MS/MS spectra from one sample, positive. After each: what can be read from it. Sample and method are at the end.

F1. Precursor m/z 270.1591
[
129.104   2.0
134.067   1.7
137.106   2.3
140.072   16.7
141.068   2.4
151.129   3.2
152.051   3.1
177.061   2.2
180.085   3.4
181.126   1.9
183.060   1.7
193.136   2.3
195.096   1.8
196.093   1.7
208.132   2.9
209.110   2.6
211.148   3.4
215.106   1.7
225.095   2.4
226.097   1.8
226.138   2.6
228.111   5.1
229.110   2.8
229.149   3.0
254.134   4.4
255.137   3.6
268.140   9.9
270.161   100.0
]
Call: No annotation. It comes off at 149 s.

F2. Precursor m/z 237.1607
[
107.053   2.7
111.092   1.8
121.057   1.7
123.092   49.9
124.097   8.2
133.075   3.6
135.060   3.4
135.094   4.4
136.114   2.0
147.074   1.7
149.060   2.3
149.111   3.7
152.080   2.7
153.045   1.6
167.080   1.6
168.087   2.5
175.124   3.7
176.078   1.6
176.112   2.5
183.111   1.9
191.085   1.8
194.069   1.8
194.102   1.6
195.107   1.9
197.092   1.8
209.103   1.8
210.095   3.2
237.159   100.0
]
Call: Best ion formula, uncertain: C13H21N2O2+. (p = 0.55). It comes off at 146 s.
Fragment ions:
123.092 C7H11N2+ (loss of C6H10O2)
149.060 C9H9O2+ (loss of C4H12N2)
175.124 C11H15N2+ (loss of C2H6O2)
237.159 C13H21N2O2+ precursor

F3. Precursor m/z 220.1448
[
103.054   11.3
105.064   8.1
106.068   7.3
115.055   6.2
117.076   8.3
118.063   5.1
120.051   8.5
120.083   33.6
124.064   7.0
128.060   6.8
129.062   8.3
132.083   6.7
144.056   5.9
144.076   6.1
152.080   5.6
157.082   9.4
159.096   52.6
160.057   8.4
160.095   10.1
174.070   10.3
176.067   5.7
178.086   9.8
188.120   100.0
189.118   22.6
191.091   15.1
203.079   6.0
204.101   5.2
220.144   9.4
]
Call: Ion C12H18N3O+, likely [M+H]+ of C12H17N3O; structure open. This scan alone may not settle the call. (p = 0.71). It comes off at 150 s.
Fragment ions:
103.054 C8H7+ (loss of C4H11N3O)
115.055 C9H7+ (loss of C3H11N3O)
120.083 C8H10N+ (loss of C4H8N2O)
188.120 C11H14N3+ (loss of CH4O)
220.144 C12H18N3O+ precursor

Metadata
Source given for the study: animalia
MS platform: maXis
Preparation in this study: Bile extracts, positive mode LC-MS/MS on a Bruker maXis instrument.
Method: positive mode LC-MS/MS, maXis
Material: bile
Title: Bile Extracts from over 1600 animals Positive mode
